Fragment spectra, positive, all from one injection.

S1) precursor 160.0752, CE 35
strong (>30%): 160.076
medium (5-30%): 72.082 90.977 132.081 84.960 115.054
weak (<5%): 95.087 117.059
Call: Tentative composition C10H10NO+. Possibly formed in the source.

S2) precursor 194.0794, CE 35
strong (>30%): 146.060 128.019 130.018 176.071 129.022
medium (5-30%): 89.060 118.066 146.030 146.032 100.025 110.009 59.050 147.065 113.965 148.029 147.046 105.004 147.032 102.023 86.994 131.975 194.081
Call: Tentative composition C10H12NO3+. (p = 0.69).
Peak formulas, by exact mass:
  194.081 C10H12NO3+ (precursor)
  176.071 C10H10NO2+ (loss of H2O)
  146.060 C9H8NO+ (loss of CH4O2)
  118.066 C8H8N+ (loss of C2H4O3)
  89.060 C4H9O2+
  59.050 C3H7O+

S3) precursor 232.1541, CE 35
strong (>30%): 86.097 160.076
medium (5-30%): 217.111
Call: Composition C11H22NO4+; not identified further. Class: Carboxylic acids and derivatives. (p = 0.97).
Peak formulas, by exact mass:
  86.097 C5H12N+
